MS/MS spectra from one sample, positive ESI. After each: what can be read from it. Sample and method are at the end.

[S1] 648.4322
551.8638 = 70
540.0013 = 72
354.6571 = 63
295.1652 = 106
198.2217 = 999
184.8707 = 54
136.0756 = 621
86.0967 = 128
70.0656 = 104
By mass alone: 136.0756 C8H10NO+, 86.0967 C5H12N+, 70.0656 C4H8N+. Tentative formulas, best first: C33H62NO11+, score 0.60. Elutes at 4.5 min.

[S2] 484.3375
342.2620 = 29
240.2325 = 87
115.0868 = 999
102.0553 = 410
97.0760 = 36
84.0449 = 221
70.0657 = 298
Ion formula probably C25H46N3O6+. Elutes at 5.3 min.
Peaks: 70.0657 = C4H8N+ | 84.0449 = C4H6NO+ | 102.0553 = C4H8NO2+ | 115.0868 = C5H11N2O+ | 240.2325 = C15H30NO+

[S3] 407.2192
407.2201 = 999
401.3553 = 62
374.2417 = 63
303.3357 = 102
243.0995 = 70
Ion formula probably C24H32NaO4+. Elutes at 5.7 min.

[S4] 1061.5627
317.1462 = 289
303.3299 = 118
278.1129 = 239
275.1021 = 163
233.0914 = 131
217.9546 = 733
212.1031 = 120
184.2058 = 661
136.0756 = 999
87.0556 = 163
Ion formula probably C48H77N12O15+. Elutes at 3.7 min.
Peaks: 87.0556 = C3H7N2O+ | 136.0756 = C8H10NO+ | 184.2058 = C12H26N+ | 212.1031 = C9H14N3O3+ | 233.0914 = C10H11N5O2+• | 275.1021 = C14H15N2O4+ | 278.1129 = C11H14N6O3+• | 317.1462 = C12H21N4O6+

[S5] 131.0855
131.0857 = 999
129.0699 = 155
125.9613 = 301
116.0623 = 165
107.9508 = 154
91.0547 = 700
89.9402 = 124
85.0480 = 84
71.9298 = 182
Ion formula C10H11+; adduct and structure open. Elutes at 4.7 min.

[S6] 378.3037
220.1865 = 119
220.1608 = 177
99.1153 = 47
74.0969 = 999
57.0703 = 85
By mass alone: 74.0969 C4H12N+, 57.0703 C4H9+. Tentative formulas, best first: C20H44NO3S+, score 0.13. Elutes at 5.9 min.

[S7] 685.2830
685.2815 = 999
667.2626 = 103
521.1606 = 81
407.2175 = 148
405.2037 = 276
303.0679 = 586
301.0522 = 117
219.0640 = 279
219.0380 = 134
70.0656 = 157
By mass alone: 70.0656 C4H8N+. Elutes at 4.4 min.

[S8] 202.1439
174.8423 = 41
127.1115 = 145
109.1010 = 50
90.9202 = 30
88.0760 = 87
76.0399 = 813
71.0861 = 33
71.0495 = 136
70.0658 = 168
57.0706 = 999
Likely Capryloylglycine, CCCCCCCC(=O)NCC(=O)O (C10H19NO3, [M+H]+). Class: Carboxylic acids and derivatives. Elutes at 3.6 min.
Peaks: 57.0706 = C4H9+ (C6H11NO3 lost) | 70.0658 = C4H8N+ (C6H12O3 lost) | 71.0495 = C4H7O+ (C6H13NO2 lost) | 76.0399 = C2H6NO2+ (C8H14O lost) | 88.0760 = C4H10NO+ (C6H10O2 lost) | 109.1010 = C8H13+ (C2H7NO3 lost) | 127.1115 = C8H15O+ (C2H5NO2 lost)
Chance of each structure for C10H19NO3 [M+H]+: Capryloylglycine, CCCCCCCC(=O)NCC(=O)O: 0.73 | other: 0.27

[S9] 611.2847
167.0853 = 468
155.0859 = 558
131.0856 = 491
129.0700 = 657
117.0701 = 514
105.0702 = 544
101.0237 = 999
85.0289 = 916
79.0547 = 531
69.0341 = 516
Tentative formulas, best first: C34H43O10+, score 0.62. Top candidate: [M+H]+ of C34H42O10. Under C34H43O10+: fragments: 167.0853 C13H11+, 155.0859 C12H11+, 131.0856 C10H11+, 129.0700 C10H9+, 117.0701 C9H9+, 105.0702 C8H9+, 101.0237 C4H5O3+, 85.0289 C4H5O2+, 79.0547 C6H7+, 69.0341 C4H5O+. Elutes at 4.3 min.

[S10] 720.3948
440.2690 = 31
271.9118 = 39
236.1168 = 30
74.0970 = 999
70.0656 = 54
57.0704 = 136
By mass alone: 74.0970 C4H12N+, 70.0656 C4H8N+, 57.0704 C4H9+. Elutes at 4.3 min.

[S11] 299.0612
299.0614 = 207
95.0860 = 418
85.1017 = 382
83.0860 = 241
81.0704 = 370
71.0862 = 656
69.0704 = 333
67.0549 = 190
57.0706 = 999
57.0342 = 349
By mass alone: 95.0860 C7H11+, 85.1017 C6H13+, 83.0860 C6H11+, 81.0704 C6H9+, 69.0704 C5H9+. Elutes at 5.3 min.

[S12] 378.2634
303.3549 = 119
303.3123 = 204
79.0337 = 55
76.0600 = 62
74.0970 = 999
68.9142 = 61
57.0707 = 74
Ion formula C22H36NO4+; adduct and structure open. This scan alone may not settle the call. Elutes at 5.8 min.
Peaks: 57.0707 = C4H9+ | 74.0970 = C4H12N+
Chance of each structure for C22H35NO4 [M+H]+: p-nitrophenyl palmitate, CCCCCCCCCCCCCCCC(=O)Oc1ccc([N+](=O)[O-])cc1: 0.07 | pentadecyl 4-nitrobenzoate, CCCCCCCCCCCCCCCOC(=O)c1ccc([N+](=O)[O-])cc1: 0.03 | other: 0.90

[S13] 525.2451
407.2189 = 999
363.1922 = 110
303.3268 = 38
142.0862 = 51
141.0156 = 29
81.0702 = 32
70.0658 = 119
Precursor loses C6H10O5 to 363.1922. By mass alone: 142.0862 C7H12NO2+. Tentative formulas, best first: C26H41N2O5S2+, score 0.09. Elutes at 5.0 min.

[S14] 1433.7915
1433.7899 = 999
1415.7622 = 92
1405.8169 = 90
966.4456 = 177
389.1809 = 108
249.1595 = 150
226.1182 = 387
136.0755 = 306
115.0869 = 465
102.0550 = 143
Ion formula probably C71H109N12O19+. Elutes at 5.1 min.
Peaks: 102.0550 = C4H8NO2+ | 115.0869 = C5H11N2O+ | 136.0755 = C8H10NO+ | 226.1182 = C10H16N3O3+ | 249.1595 = C14H21N2O2+ | 1415.7622 = C71H105N11O19+• | 1433.7899 = precursor

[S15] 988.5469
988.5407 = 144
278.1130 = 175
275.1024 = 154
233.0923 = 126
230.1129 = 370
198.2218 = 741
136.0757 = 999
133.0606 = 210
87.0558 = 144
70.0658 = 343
By mass alone: 136.0757 C8H10NO+, 87.0558 C3H7N2O+, 70.0658 C4H8N+. Elutes at 3.9 min.

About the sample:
The study covers: Botrytis cinerea, Bacillus subtilis
Mass spectrometer: Q Exactive HF
Study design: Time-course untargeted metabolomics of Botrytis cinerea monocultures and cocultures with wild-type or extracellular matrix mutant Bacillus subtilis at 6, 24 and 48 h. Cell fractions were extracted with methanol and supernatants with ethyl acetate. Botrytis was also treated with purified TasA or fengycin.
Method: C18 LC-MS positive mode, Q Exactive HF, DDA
Title: Botrytis-Bacillus - Interaction
MassIVE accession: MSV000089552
